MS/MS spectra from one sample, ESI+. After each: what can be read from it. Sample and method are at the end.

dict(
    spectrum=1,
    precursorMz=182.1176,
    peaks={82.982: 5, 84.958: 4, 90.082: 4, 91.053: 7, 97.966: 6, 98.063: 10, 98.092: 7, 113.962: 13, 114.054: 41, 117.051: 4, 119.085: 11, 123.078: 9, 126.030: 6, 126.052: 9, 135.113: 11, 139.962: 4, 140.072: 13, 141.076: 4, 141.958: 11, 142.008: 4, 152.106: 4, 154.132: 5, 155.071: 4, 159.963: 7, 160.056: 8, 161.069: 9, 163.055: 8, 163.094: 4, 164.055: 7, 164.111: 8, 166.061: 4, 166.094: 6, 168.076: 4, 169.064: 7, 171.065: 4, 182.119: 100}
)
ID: Mass differences fit CH2O to 152.106, C5H8 to 114.054. Fragments with one fitting formula: 119.085 C9H11+. No confident formula. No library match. Retention time: 3.1 min.

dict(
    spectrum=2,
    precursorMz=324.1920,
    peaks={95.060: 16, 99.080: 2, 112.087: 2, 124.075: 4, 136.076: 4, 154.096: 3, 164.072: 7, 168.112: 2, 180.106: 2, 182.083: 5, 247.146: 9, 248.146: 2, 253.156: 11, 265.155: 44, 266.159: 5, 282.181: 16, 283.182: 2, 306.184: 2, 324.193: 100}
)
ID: Ion formula probably C16H26N3O4+. Retention time: 2.9 min.

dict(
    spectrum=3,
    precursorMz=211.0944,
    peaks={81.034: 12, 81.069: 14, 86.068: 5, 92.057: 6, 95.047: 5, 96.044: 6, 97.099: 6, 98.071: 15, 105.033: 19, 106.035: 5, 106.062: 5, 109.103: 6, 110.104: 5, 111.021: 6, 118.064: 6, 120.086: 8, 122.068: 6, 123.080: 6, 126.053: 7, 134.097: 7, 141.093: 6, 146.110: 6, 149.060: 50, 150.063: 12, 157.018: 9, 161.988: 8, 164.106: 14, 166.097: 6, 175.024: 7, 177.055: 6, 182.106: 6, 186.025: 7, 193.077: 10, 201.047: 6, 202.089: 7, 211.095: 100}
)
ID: Fragments with one fitting formula: 166.097 C8H12N3O+, 123.080 C8H11O+, 98.071 C4H8N3+. No confident formula. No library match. Retention time: 3.0 min.

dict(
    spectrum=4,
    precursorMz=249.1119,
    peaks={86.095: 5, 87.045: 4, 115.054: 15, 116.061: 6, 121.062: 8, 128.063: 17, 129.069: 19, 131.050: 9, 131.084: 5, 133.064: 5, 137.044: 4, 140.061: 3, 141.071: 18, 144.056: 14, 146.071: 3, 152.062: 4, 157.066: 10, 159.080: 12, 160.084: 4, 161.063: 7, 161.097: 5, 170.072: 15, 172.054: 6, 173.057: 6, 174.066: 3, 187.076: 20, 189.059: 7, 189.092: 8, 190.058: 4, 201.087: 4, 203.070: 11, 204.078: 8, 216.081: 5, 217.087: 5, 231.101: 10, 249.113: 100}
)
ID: Mass differences fit H2O to 231.101, C2H6O to 203.070. Fragments with one fitting formula: 146.071 C8H8N3+, 115.054 C9H7+. No confident formula. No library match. Retention time: 2.9 min.

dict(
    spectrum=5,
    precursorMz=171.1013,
    peaks={79.054: (15, "C6H7+ loss of C3H8O3"), 81.068: 7, 83.085: (71, "C6H11+ loss of C3H4O3"), 93.069: 7, 97.101: (100, "C7H13+ loss of C2H2O3"), 98.104: 4, 107.086: 26, 111.082: 7, 125.096: (86, "C8H13O+ loss of CH2O2"), 126.100: 9, 135.075: 4}
)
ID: The ion is C9H15O3+. This scan alone may not settle the call. Retention time: 3.0 min.
Structure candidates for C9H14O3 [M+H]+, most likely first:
  3-butyl-3-methyloxolane-2,5-dione, CCCCC1(C)CC(=O)OC1=O 5%
  3,3,4,4-tetramethyloxane-2,6-dione, CC1(C)CC(=O)OC(=O)C1(C)C 4%
  3-methyl-3-propyloxane-2,6-dione, CCCC1(C)CCC(=O)OC1=O 3%
  none of these 88%

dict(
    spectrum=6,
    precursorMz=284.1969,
    peaks={79.054: (2, "C6H7+"), 80.023: 4, 82.064: (5, "C5H8N+"), 83.048: (15, "C5H7O+"), 91.052: 3, 93.070: (4, "C7H9+"), 119.085: (4, "C9H11+"), 121.065: (3, "C8H9O+"), 123.041: 6, 145.103: 3, 206.154: (9, "C13H20NO+ loss of CH6N2O2"), 207.101: 2, 224.165: (54, "C13H22NO2+ loss of CH4N2O"), 225.164: 10, 267.168: 3, 267.226: 3, 284.197: (100, "C14H26N3O3+ precursor")}
)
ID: Ion C14H26N3O3+, likely [M+H]+ of C14H25N3O3; structure open. Retention time: 2.9 min.

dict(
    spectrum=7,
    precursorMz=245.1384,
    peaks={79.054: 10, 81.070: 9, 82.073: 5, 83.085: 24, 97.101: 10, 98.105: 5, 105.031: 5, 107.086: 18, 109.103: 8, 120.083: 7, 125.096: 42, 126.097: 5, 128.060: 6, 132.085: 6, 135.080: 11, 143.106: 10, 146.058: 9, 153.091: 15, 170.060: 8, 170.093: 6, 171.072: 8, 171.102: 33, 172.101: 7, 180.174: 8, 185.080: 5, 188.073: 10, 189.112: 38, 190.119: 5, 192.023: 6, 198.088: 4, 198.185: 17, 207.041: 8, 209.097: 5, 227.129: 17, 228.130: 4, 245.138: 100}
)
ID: Mass differences fit C6H10O5 to 83.085. Fragments with one fitting formula: 125.096 C8H13O+, 97.101 C7H13+, 83.085 C6H11+, 79.054 C6H7+. No confident formula. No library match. Retention time: 2.9 min.

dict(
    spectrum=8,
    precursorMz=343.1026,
    peaks={86.095: 4, 97.030: 4, 105.033: (18, "C7H5O+"), 140.051: 7, 153.055: (6, "C8H9O3+"), 163.077: 14, 181.050: (100, "C9H9O4+"), 182.050: 9, 185.165: 5, 199.059: (4, "C9H11O5+"), 208.026: 6, 213.159: 6, 219.150: 5, 325.210: 6, 341.198: 9}
)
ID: Ion C15H19O9+, likely [M+H-H2O]+ of C15H20O10; structure open. This scan alone may not settle the call. Retention time: 2.9 min.
Structure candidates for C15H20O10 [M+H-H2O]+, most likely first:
  COc1cc(C(=O)OCC2OC(O)C(O)C(O)C2O)cc(OC)c1O 42%
  Benzoic acid + 1O, 2MeO, O-Hex, COc1cc(C(=O)OC2OC(CO)C(O)C(O)C2O)cc(OC)c1O 8%
  COc1cc(C(=O)OC2C(O)OC(CO)C(O)C2O)cc(OC)c1O 4%
  COc1cc(C(=O)OCC(O)C(O)C(O)C(O)C=O)cc(OC)c1O (in silico) 3%
  none of these 43%

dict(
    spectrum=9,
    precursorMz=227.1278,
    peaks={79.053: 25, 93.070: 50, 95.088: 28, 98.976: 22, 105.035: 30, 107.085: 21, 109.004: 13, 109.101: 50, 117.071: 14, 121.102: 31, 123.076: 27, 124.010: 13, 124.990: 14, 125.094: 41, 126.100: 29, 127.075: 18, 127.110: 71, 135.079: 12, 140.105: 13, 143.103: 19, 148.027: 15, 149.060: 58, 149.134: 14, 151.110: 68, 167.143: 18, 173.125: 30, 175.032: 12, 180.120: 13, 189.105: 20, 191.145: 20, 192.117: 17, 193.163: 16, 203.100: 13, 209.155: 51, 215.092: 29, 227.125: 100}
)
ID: Fragments with one fitting formula: 167.143 C11H19O+, 127.075 C7H11O2+, 109.101 C8H13+, 107.085 C8H11+. No confident formula. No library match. Retention time: 3.0 min.

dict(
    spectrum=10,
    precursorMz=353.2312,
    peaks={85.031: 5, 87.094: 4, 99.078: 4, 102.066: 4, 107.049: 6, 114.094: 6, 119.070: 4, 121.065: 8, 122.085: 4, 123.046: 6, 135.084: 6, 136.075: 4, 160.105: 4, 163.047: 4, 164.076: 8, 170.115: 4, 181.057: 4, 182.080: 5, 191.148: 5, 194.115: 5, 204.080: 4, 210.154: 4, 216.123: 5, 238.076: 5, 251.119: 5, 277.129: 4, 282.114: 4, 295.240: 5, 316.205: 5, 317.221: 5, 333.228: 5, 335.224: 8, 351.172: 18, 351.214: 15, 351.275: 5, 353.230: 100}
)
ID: Fragments with one fitting formula: 136.075 C8H10NO+, 121.065 C8H9O+, 119.070 C5H11O3+, 107.049 C7H7O+, 102.066 C3H8N3O+. Often a marker: 136.075 (tyrosine immonium); isomers are possible. No confident formula. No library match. Retention time: 3.1 min.

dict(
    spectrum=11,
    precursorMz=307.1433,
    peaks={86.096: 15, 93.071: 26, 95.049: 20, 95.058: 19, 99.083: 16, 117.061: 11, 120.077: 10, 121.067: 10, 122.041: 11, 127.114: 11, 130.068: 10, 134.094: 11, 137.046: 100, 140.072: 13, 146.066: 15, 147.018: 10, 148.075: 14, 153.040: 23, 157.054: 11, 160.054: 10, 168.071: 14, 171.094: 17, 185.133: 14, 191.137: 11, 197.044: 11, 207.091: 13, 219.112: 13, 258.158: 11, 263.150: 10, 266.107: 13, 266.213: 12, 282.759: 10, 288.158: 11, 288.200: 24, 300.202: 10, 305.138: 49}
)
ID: Fragments with one fitting formula: 148.075 C9H10NO+, 95.049 C6H7O+, 86.096 C5H12N+. Often a marker: 86.096 (leucine or isoleucine immonium); isomers are possible. No confident formula. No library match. Retention time: 3.1 min.

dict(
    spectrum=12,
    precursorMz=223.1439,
    peaks={80.049: (12, "C5H6N+"), 86.097: (18, "C5H12N+"), 130.068: 14, 136.111: (55, "C9H14N+ loss of C3H5NO2"), 137.115: 12, 153.143: 6, 158.071: 4, 181.131: 7, 195.150: (100, "C11H19N2O+ loss of CO"), 196.155: 20, 202.167: 5, 216.167: 4}
)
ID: Ion formula probably C12H19N2O2+. The call may need more than this one scan. Retention time: 3.1 min.

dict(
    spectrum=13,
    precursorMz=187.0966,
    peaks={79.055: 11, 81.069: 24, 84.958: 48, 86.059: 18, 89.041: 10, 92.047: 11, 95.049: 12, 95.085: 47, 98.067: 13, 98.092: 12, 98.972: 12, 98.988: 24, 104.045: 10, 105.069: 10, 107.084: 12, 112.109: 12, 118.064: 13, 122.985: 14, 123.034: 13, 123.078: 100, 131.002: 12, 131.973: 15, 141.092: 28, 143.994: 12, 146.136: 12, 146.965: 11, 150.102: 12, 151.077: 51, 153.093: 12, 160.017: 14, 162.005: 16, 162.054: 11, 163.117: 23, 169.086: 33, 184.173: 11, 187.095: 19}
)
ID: The ion is C9H15O4+. Much of the strong signal is not assigned to this ion. Retention time: 2.8 min.

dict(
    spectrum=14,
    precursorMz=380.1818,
    peaks={149.058: 9, 150.066: (21, "C7H8N3O+"), 248.140: (100, "C15H20O3+•"), 249.142: 12}
)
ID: [M+H]+ of C18H25N3O6, probably CCCCCC(=O)Cc1cnc2ccn(C3OC(CO)C(O)C3O)c(=O)n12. Class: Pyrimidine nucleosides. Retention time: 3.0 min.
Structure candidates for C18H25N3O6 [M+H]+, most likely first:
  CCCCCC(=O)Cc1cnc2ccn(C3OC(CO)C(O)C3O)c(=O)n12 76%
  none of these 24%

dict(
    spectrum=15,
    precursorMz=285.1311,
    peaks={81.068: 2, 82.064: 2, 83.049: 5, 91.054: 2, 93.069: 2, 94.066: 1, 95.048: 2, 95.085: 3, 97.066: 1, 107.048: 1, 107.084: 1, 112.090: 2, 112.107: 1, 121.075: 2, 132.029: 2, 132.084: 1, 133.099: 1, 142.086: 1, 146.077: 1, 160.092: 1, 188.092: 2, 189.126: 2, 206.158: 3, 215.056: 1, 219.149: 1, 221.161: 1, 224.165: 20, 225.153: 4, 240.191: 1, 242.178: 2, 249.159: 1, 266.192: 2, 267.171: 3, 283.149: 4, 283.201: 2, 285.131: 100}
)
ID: The ion is C12H22NaO6+. Another ion of the same compound would help confirm this. Retention time: 2.9 min.

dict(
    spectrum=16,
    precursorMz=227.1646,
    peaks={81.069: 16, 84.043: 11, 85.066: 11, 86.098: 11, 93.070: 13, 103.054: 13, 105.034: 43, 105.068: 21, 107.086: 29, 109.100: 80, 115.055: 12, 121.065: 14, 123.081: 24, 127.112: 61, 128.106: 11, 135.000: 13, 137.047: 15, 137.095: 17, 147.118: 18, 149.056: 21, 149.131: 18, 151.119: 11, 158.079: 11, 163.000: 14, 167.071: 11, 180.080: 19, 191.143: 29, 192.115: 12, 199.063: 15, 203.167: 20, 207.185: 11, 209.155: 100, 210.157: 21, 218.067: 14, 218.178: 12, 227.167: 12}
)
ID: Mass differences fit 2 H2O to 191.143. Fragments with one fitting formula: 93.070 C7H9+. No confident formula. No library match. Retention time: 3.0 min.

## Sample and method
Source: Homo sapiens
Acquired on: maXis
Preparation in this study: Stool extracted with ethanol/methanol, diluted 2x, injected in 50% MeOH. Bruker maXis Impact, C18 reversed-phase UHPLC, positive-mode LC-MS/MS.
This injection: material: stool; clinical group: vaginal birth; extract: 90% EtOH; treatment: antibiotic use within <1 month
Study: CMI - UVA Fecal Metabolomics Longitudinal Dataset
Keywords: CMI, GNPS, Fecal, Metabolomics
MassIVE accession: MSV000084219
